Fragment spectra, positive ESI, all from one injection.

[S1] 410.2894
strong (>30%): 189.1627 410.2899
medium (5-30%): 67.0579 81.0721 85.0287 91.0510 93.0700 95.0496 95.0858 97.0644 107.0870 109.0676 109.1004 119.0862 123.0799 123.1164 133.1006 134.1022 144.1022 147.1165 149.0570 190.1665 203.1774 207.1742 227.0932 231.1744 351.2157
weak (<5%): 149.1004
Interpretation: C23H40NO5+; most likely C23H39NO5 as [M+H]+. No structure assigned. Confidence 0.77. Observed at 5.6 min.
Assigned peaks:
  85.0287 = C4H5O2+
  93.0700 = C7H9+
  95.0496 = C6H7O+
  95.0858 = C7H11+
  97.0644 = C6H9O+
  109.1004 = C8H13+
  119.0862 = C9H11+
  123.0799 = C8H11O+
  123.1164 = C9H15+
  133.1006 = C10H13+
  144.1022 = C7H14NO2+
  147.1165 = C11H15+
  189.1627 = C14H21+
  207.1742 = C14H23O+
  231.1744 = C16H23O+
  351.2157 = C20H31O5+
  410.2899 = C23H40NO5+ (precursor)

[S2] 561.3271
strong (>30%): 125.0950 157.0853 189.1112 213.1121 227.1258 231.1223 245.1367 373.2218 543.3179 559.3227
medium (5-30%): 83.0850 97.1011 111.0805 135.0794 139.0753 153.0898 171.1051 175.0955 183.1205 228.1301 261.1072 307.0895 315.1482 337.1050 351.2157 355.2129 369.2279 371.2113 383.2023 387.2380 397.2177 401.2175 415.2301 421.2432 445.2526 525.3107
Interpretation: Best ion formula, uncertain: C28H49O11+. A better scan would help confirm this. Confidence 0.84. Observed at 5.6 min.
Assigned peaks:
  83.0850 = C6H11+
  97.1011 = C7H13+
  111.0805 = C7H11O+
  125.0950 = C8H13O+
  135.0794 = C9H11O+
  139.0753 = C8H11O2+
  157.0853 = C8H13O3+
  175.0955 = C8H15O4+
  189.1112 = C9H17O4+
  213.1121 = C11H17O4+
  231.1223 = C11H19O5+
  245.1367 = C12H21O5+
  351.2157 = C20H31O5+
  355.2129 = C19H31O6+
  369.2279 = C20H33O6+
  373.2218 = C19H33O7+
  387.2380 = C20H35O7+
  401.2175 = C20H33O8+
  415.2301 = C21H35O8+
  421.2432 = C20H37O9+
  543.3179 = C28H47O10+

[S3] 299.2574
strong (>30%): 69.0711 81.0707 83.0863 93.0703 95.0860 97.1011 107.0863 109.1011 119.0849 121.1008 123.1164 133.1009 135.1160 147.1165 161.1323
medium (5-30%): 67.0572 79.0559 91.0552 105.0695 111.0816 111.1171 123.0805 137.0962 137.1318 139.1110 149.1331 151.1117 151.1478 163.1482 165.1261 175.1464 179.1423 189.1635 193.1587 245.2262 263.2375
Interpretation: Tentatively the lipid FA 18:1;O (C18H34O3, [M+H]+). Confidence 0.51. Observed at 5.6 min.
Assigned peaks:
  81.0707 = C6H9+
  83.0863 = C6H11+
  93.0703 = C7H9+
  95.0860 = C7H11+
  97.1011 = C7H13+
  105.0695 = C8H9+
  107.0863 = C8H11+
  109.1011 = C8H13+
  111.1171 = C8H15+
  119.0849 = C9H11+
  121.1008 = C9H13+
  123.0805 = C8H11O+
  123.1164 = C9H15+
  133.1009 = C10H13+
  135.1160 = C10H15+
  137.0962 = C9H13O+
  137.1318 = C10H17+
  139.1110 = C9H15O+
  147.1165 = C11H15+
  149.1331 = C11H17+
  151.1117 = C10H15O+
  151.1478 = C11H19+
  161.1323 = C12H17+
  163.1482 = C12H19+
  245.2262 = C18H29+
  263.2375 = C18H31O+

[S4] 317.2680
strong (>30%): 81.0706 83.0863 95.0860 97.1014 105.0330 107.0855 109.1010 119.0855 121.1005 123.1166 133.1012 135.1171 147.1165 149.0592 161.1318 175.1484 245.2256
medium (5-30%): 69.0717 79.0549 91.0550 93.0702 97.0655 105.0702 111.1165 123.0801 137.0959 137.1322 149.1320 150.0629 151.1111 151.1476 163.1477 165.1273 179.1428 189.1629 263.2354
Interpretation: The ion is C18H37O4+. Class: Fatty Acyls. Confidence 0.98. Observed at 5.6 min.
Assigned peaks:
  79.0549 = C6H7+
  81.0706 = C6H9+
  83.0863 = C6H11+
  91.0550 = C7H7+
  93.0702 = C7H9+
  95.0860 = C7H11+
  97.0655 = C6H9O+
  97.1014 = C7H13+
  105.0702 = C8H9+
  107.0855 = C8H11+
  109.1010 = C8H13+
  111.1165 = C8H15+
  119.0855 = C9H11+
  121.1005 = C9H13+
  123.0801 = C8H11O+
  123.1166 = C9H15+
  133.1012 = C10H13+
  135.1171 = C10H15+
  137.0959 = C9H13O+
  137.1322 = C10H17+
  147.1165 = C11H15+
  149.1320 = C11H17+
  151.1111 = C10H15O+
  151.1476 = C11H19+
  161.1318 = C12H17+
  163.1477 = C12H19+
  165.1273 = C11H17O+
  245.2256 = C18H29+
  263.2354 = C18H31O+

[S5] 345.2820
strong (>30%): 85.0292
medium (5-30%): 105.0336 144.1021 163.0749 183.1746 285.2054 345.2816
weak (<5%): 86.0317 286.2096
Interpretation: Best ion formula, uncertain: C19H38NO4+. The selected precursor is its M+1 isotope peak. Confidence 0.52. Observed at 5.7 min.

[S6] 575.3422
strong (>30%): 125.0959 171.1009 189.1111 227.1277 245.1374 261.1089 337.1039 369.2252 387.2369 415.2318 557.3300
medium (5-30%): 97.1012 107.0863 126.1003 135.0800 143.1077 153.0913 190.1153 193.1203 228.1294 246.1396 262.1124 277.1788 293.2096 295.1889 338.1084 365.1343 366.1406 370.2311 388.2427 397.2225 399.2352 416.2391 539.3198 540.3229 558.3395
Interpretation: Best ion formula, uncertain: C29H51O11+. Observed at 5.7 min.
Assigned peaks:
  97.1012 = C7H13+
  107.0863 = C8H11+
  125.0959 = C8H13O+
  135.0800 = C9H11O+
  153.0913 = C9H13O2+
  171.1009 = C9H15O3+
  189.1111 = C9H17O4+
  227.1277 = C12H19O4+
  245.1374 = C12H21O5+
  277.1788 = C17H25O3+
  293.2096 = C18H29O3+
  295.1889 = C17H27O4+
  369.2252 = C20H33O6+
  387.2369 = C20H35O7+
  397.2225 = C21H33O7+
  399.2352 = C21H35O7+
  415.2318 = C21H35O8+
  539.3198 = C29H47O9+
  557.3300 = C29H49O10+

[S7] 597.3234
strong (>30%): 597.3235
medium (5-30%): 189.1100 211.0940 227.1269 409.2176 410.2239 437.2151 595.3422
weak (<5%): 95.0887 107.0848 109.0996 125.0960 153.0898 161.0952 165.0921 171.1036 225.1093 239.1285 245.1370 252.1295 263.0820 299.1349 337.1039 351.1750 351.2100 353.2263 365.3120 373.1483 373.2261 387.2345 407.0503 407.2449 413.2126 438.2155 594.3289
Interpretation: Best ion formula, uncertain: C29H50NaO11+. This ion alone may not settle the call. Observed at 5.7 min.

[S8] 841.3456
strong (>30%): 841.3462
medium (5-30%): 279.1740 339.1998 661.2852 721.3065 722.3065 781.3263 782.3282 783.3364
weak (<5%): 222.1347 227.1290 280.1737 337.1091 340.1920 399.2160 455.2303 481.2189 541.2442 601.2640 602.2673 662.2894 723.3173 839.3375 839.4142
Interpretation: Precursor loses C2H4O2 to 781.3263, C6H12O6 to 661.2852. Observed at 5.8 min.

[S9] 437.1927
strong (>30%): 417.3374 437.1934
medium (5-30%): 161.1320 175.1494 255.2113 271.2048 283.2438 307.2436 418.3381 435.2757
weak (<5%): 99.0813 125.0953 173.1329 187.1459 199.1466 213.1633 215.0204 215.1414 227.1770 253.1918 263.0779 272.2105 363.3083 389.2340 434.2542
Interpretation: Best ion formula, uncertain: C24H30NaO6+. A better scan would help confirm this. Observed at 5.8 min.

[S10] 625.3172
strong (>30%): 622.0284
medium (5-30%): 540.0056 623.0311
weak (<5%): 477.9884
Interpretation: Best ion formula, uncertain: C30H50NaO12+. A better scan would help confirm this. Much of the strong signal is not assigned to this ion. Observed at 5.9 min.

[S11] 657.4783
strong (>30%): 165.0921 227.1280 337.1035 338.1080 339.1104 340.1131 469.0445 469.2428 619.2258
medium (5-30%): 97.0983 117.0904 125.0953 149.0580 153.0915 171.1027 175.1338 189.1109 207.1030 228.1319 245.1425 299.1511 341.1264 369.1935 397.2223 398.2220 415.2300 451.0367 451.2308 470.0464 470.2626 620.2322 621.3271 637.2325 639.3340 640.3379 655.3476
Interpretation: Best ion formula, uncertain: C33H69O12+. The call may need more than this one scan. Observed at 6.0 min.

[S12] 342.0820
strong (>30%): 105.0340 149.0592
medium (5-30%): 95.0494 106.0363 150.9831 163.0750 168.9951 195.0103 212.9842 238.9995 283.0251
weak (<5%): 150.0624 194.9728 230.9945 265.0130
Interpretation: Low-mass fragments fit 95.0494 C6H7O+. Candidate ion formulas, none certain: C9H23NNaO7P2+ (score 0.22, explains 73%). Observed at 6.0 min.

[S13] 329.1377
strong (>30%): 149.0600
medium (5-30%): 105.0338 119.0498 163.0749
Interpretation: [M+H]+ of C19H20O5; best candidate, uncertain: 2-(2-benzoyloxyethoxy)ethyl 4-methylbenzoate, Cc1ccc(C(=O)OCCOCCOC(=O)c2ccccc2)cc1. Confidence 0.60. Observed at 6.4 min.
Possible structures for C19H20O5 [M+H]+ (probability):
  2-(2-benzoyloxyethoxy)ethyl 4-methylbenzoate, Cc1ccc(C(=O)OCCOCCOC(=O)c2ccccc2)cc1 (0.60)
  something else (0.40)
Assigned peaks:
  105.0338 = C7H5O+
  119.0498 = C8H7O+
  149.0600 = C9H9O2+
  163.0749 = C10H11O2+

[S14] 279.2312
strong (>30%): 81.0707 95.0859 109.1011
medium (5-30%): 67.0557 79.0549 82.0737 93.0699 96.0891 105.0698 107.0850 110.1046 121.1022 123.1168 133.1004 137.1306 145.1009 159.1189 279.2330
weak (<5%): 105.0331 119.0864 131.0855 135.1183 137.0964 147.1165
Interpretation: Likely the lipid FA 18:3 (C18H30O2, [M+H]+). Confidence 0.81. Observed at 6.4 min.
Assigned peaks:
  79.0549 = C6H7+
  81.0707 = C6H9+
  93.0699 = C7H9+
  95.0859 = C7H11+
  105.0331 = C7H5O+
  105.0698 = C8H9+
  107.0850 = C8H11+
  109.1011 = C8H13+
  123.1168 = C9H15+
  131.0855 = C10H11+
  133.1004 = C10H13+
  137.0964 = C9H13O+
  145.1009 = C11H13+
  147.1165 = C11H15+
  279.2330 = C18H31O2+ (precursor)

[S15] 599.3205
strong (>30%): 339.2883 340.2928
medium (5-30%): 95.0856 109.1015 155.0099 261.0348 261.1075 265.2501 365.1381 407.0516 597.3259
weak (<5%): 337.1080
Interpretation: Best ion formula, uncertain: C27H52O12P+. A better scan would help confirm this. Confidence 0.61. Observed at 6.5 min.
Assigned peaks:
  95.0856 = C7H11+
  109.1015 = C8H13+
  155.0099 = C3H8O5P+
  339.2883 = C21H39O3+

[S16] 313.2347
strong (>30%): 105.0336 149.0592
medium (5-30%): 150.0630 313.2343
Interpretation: Candidate ion formulas, none certain: C16H34NaO4+ (score 0.09, explains 85%). Observed at 6.6 min.

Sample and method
Species: Homo sapiens
Acquired on: maXis
Preparation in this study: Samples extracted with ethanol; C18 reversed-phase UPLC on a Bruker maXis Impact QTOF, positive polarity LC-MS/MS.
Sample metadata: material: feces; method: C18 RP-UPLC maXis Impact positive mode; clinical group: healthy late preterm infant
